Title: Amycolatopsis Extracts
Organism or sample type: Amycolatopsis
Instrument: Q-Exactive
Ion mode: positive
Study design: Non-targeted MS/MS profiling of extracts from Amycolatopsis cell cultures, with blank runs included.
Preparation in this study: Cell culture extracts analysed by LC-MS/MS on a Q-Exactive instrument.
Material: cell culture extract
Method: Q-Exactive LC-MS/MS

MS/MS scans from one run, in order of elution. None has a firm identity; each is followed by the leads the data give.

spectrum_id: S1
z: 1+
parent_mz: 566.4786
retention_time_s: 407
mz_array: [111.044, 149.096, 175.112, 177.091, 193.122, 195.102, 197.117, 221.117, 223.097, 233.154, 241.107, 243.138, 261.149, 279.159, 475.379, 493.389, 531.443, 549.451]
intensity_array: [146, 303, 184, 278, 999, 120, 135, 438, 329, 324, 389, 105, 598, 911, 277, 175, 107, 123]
Ion formula probably C34H64NO5+. A better scan would help confirm this.
Peak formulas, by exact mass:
549.451: C34H61O5+
531.443: C34H59O4+
493.389: C30H53O5+
279.159: C16H23O4+
261.149: C16H21O3+
243.138: C16H19O2+
241.107: C12H17O5+
233.154: C15H21O2+
223.097: C12H15O4+
221.117: C13H17O3+
197.117: C11H17O3+
195.102: C11H15O3+
193.122: C12H17O2+
177.091: C11H13O2+
175.112: C12H15O+
149.096: C10H13O+
111.044: C6H7O2+

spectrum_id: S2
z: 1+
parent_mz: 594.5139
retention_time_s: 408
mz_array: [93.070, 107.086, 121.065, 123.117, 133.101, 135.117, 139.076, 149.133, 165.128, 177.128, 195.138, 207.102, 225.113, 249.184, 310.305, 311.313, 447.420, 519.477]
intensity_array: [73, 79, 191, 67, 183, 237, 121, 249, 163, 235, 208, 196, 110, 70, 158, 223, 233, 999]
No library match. No confident formula. By mass alone: 165.128 C11H17O+, 149.133 C11H17+, 135.117 C10H15+, 133.101 C10H13+, 123.117 C9H15+, 107.086 C8H11+, 93.070 C7H9+.

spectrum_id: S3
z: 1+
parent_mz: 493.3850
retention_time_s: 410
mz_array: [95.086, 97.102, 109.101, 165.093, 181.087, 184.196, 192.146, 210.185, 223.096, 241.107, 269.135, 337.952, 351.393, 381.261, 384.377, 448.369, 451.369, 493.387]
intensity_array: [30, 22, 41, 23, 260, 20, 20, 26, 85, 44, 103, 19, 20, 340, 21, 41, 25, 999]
Ion C28H54NaO5+, likely [M+Na]+ of C28H54O5; structure open.
Peak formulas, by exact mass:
493.387: precursor
381.261: C20H38NaO5+
269.135: C12H22NaO5+
181.087: C10H13O3+
109.101: C8H13+
97.102: C7H13+
95.086: C7H11+

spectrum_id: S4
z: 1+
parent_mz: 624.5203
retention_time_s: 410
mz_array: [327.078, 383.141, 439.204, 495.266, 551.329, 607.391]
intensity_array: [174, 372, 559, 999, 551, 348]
Ion formula probably C37H70NO6+. Another ion of the same compound would help confirm this. Some main peaks are unassigned, so the spectrum may be mixed.

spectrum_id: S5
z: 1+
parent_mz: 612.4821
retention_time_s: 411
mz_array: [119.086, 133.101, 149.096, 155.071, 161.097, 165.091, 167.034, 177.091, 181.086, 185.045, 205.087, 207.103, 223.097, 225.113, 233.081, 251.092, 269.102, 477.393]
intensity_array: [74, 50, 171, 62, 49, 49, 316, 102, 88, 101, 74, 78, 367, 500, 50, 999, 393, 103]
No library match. No confident formula. By mass alone: 155.071 C8H11O3+, 119.086 C9H11+.

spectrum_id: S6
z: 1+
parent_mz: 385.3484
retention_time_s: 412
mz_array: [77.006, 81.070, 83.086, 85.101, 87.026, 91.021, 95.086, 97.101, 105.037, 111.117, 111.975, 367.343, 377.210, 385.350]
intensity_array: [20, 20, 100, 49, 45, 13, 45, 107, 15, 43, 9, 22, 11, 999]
Ion formula probably C24H49OS+.
Peak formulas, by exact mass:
385.350: precursor
111.117: C8H15+
105.037: C4H9OS+
97.101: C7H13+
95.086: C7H11+
91.021: C3H7OS+
87.026: C4H7S+
85.101: C6H13+
83.086: C6H11+
81.070: C6H9+
77.006: C2H5OS+

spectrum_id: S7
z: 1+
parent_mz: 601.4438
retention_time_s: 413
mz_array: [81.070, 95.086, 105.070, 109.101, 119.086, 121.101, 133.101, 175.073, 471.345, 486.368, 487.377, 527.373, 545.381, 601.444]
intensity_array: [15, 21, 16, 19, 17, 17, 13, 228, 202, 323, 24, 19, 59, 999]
Ion formula probably C35H62NaO6+.
Peak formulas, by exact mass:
601.444: precursor
545.381: C31H54NaO6+
527.373: C31H52NaO5+
486.368: C29H51NaO4+•
471.345: C28H48NaO4+
175.073: C9H12NaO2+
133.101: C10H13+
121.101: C9H13+
119.086: C9H11+
109.101: C8H13+
105.070: C8H9+
95.086: C7H11+
81.070: C6H9+

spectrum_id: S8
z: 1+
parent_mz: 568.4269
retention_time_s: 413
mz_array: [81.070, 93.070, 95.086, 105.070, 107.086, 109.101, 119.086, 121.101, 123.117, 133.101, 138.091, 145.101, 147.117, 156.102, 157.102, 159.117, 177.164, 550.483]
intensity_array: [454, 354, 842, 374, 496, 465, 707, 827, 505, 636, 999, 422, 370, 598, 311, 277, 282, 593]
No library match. No confident formula. By mass alone: 159.117 C12H15+, 157.102 C12H13+, 147.117 C11H15+, 145.101 C11H13+, 133.101 C10H13+, 123.117 C9H15+, 121.101 C9H13+, 119.086 C9H11+, 109.101 C8H13+, 107.086 C8H11+, 105.070 C8H9+, 95.086 C7H11+, 93.070 C7H9+, 81.070 C6H9+.
